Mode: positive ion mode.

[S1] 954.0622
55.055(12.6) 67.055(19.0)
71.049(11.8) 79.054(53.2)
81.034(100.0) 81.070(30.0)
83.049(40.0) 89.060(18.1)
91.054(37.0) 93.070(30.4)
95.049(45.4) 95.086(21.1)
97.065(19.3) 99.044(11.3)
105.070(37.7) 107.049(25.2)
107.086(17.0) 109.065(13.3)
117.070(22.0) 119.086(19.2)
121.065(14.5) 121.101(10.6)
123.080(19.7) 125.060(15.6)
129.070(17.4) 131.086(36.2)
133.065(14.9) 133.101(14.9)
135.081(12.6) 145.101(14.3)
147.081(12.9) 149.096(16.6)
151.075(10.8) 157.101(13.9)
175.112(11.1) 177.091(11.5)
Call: Low-mass fragments fit 157.101 C12H13+, 145.101 C11H13+, 131.086 C10H11+, 129.070 C10H9+, 121.101 C9H13+, 119.086 C9H11+, 117.070 C9H9+, 107.086 C8H11+, 105.070 C8H9+, 95.086 C7H11+, 93.070 C7H9+, 91.054 C7H7+, 89.060 C4H9O2+, 81.070 C6H9+, 79.054 C6H7+, 71.049 C4H7O+, 67.055 C5H7+, 55.055 C4H7+. Observed at 246 s.

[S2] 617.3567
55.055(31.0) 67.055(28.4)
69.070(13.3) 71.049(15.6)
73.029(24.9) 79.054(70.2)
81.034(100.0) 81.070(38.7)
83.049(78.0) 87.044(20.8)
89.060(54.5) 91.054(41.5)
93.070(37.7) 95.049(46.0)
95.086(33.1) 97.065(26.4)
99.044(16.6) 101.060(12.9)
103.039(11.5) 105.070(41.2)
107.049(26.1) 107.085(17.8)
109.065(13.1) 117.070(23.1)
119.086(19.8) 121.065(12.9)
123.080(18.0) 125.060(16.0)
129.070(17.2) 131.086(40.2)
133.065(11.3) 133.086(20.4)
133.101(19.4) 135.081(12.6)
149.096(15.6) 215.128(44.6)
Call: Low-mass fragments fit 131.086 C10H11+, 129.070 C10H9+, 119.086 C9H11+, 117.070 C9H9+, 107.085 C8H11+, 105.070 C8H9+, 103.039 C4H7O3+, 95.086 C7H11+, 93.070 C7H9+, 91.054 C7H7+, 89.060 C4H9O2+, 87.044 C4H7O2+, 81.070 C6H9+, 79.054 C6H7+, 73.029 C3H5O2+, 71.049 C4H7O+, 69.070 C5H9+, 67.055 C5H7+, 55.055 C4H7+. Observed at 248 s.

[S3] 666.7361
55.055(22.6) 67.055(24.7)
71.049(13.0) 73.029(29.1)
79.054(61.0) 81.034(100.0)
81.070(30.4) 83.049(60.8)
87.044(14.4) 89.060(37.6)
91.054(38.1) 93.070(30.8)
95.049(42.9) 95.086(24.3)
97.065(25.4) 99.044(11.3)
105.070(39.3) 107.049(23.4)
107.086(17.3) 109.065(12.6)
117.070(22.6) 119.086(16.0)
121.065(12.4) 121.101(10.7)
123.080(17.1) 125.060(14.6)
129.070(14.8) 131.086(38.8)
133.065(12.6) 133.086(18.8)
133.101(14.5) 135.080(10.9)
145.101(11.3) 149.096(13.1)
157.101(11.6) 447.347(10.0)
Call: Low-mass fragments fit 157.101 C12H13+, 145.101 C11H13+, 131.086 C10H11+, 129.070 C10H9+, 121.101 C9H13+, 119.086 C9H11+, 117.070 C9H9+, 107.086 C8H11+, 105.070 C8H9+, 95.086 C7H11+, 93.070 C7H9+, 91.054 C7H7+, 89.060 C4H9O2+, 87.044 C4H7O2+, 81.070 C6H9+, 79.054 C6H7+, 73.029 C3H5O2+, 71.049 C4H7O+, 67.055 C5H7+, 55.055 C4H7+. Observed at 256 s.

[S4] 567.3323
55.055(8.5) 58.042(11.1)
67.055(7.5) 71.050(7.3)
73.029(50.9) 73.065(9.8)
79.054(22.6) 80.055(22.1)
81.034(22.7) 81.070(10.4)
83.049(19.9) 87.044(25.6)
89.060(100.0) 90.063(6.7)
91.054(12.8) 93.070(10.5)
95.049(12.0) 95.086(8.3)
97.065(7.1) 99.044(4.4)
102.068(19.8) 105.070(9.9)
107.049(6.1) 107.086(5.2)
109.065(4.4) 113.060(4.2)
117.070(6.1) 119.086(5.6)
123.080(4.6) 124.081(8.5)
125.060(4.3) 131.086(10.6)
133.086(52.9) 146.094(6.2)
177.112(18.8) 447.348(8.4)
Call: Ranked ion formulas (unconfirmed): C34H47O7+ (91% of fragment height). If C34H47O7+: main product ions: 131.086 C10H11+, 125.060 C7H9O2+, 123.080 C8H11O+, 119.086 C9H11+, 117.070 C9H9+, 113.060 C6H9O2+, 109.065 C7H9O+, 107.086 C8H11+, 107.049 C7H7O+, 105.070 C8H9+, 99.044 C5H7O2+, 97.065 C6H9O+, 95.086 C7H11+, 95.049 C6H7O+, 93.070 C7H9+, 91.054 C7H7+, 87.044 C4H7O2+, 83.049 C5H7O+, 81.070 C6H9+, 81.034 C5H5O+, 79.054 C6H7+, 73.065 C4H9O+, 73.029 C3H5O2+, 71.050 C4H7O+, 67.055 C5H7+, 55.055 C4H7+. Observed at 260 s.

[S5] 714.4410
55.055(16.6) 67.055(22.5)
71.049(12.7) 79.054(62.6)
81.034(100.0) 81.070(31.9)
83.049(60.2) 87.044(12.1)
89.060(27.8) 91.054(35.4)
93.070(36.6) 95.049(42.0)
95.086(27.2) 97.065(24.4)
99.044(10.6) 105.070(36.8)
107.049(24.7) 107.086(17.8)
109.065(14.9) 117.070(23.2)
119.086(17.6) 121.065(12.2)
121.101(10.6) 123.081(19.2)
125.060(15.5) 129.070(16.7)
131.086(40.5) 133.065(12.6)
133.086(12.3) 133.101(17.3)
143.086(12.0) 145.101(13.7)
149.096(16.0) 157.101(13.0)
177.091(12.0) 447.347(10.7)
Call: Ranked ion formulas (unconfirmed): C37H64NO12+ (100% of fragment height). Low-mass fragments fit 157.101 C12H13+, 145.101 C11H13+, 143.086 C11H11+, 131.086 C10H11+, 129.070 C10H9+, 121.101 C9H13+, 119.086 C9H11+, 117.070 C9H9+, 107.086 C8H11+, 105.070 C8H9+, 95.086 C7H11+, 93.070 C7H9+, 91.054 C7H7+, 89.060 C4H9O2+, 87.044 C4H7O2+, 81.070 C6H9+, 79.054 C6H7+, 71.049 C4H7O+, 67.055 C5H7+, 55.055 C4H7+. Observed at 240 s.

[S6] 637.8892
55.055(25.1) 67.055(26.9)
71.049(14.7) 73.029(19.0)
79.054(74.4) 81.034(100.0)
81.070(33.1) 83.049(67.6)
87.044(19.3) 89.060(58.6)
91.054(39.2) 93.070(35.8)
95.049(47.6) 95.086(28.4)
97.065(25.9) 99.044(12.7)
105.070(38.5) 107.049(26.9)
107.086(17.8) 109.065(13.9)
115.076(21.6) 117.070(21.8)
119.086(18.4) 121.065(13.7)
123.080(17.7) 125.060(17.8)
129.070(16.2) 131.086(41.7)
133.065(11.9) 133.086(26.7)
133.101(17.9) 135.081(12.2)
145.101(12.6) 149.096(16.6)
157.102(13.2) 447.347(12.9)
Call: Low-mass fragments fit 157.102 C12H13+, 145.101 C11H13+, 131.086 C10H11+, 129.070 C10H9+, 119.086 C9H11+, 117.070 C9H9+, 107.086 C8H11+, 105.070 C8H9+, 95.086 C7H11+, 93.070 C7H9+, 91.054 C7H7+, 89.060 C4H9O2+, 87.044 C4H7O2+, 81.070 C6H9+, 79.054 C6H7+, 73.029 C3H5O2+, 71.049 C4H7O+, 67.055 C5H7+, 55.055 C4H7+. Observed at 240 s.

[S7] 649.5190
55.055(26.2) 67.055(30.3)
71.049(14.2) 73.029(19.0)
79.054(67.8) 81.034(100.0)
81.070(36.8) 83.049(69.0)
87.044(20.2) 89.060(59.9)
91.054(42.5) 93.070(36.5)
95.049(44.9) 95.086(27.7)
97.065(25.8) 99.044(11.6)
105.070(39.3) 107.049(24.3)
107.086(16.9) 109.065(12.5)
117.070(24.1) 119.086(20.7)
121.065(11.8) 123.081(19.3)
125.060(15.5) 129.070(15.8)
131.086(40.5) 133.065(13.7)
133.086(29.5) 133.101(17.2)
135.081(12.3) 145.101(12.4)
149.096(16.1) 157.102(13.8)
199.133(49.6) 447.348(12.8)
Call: Best ion formula, uncertain: C43H69O4+. Observed at 260 s.
Assigned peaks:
55.055: C4H7+
67.055: C5H7+
71.049: C4H7O+
73.029: C3H5O2+
79.054: C6H7+
81.034: C5H5O+
81.070: C6H9+
83.049: C5H7O+
87.044: C4H7O2+
91.054: C7H7+
93.070: C7H9+
95.049: C6H7O+
95.086: C7H11+
97.065: C6H9O+
99.044: C5H7O2+
105.070: C8H9+
107.049: C7H7O+
107.086: C8H11+
109.065: C7H9O+
117.070: C9H9+
119.086: C9H11+
121.065: C8H9O+
123.081: C8H11O+
125.060: C7H9O2+
129.070: C10H9+
131.086: C10H11+
133.065: C9H9O+
135.081: C9H11O+
145.101: C11H13+
149.096: C10H13O+
157.102: C12H13+
199.133: C11H19O3+
447.348: C28H47O4+

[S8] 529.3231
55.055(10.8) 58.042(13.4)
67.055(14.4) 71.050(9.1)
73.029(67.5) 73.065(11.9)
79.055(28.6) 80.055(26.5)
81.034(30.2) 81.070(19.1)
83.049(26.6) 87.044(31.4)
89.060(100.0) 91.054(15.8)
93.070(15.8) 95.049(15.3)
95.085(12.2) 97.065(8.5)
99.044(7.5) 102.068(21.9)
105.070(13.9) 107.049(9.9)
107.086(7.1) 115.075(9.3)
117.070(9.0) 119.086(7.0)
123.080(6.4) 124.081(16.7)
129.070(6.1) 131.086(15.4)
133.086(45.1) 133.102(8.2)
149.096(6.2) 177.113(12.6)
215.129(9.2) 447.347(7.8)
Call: Ranked ion formulas (unconfirmed): C24H49O12+ (91% of fragment height). Low-mass fragments fit 149.096 C10H13O+, 131.086 C10H11+, 129.070 C10H9+, 119.086 C9H11+, 117.070 C9H9+, 107.086 C8H11+, 105.070 C8H9+, 95.085 C7H11+, 93.070 C7H9+, 91.054 C7H7+, 89.060 C4H9O2+, 87.044 C4H7O2+, 81.070 C6H9+, 79.055 C6H7+, 73.065 C4H9O+, 73.029 C3H5O2+, 71.050 C4H7O+, 67.055 C5H7+, 55.055 C4H7+. Observed at 263 s.

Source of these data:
MS platform: Q Exactive
Study design: Study assesses how swabs used for collecting fecal samples affect LC-MS metabolomics. Swab types S1, S2 and S3 were extracted with water, ethanol or methanol at different concentrations, alongside swab-free blanks and fecal dilution series.
Method: C18 RP-UHPLC Q Exactive positive
Run type: blank
Title: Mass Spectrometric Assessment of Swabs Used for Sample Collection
Keywords: Swab, metabolomics, GNPS, feces
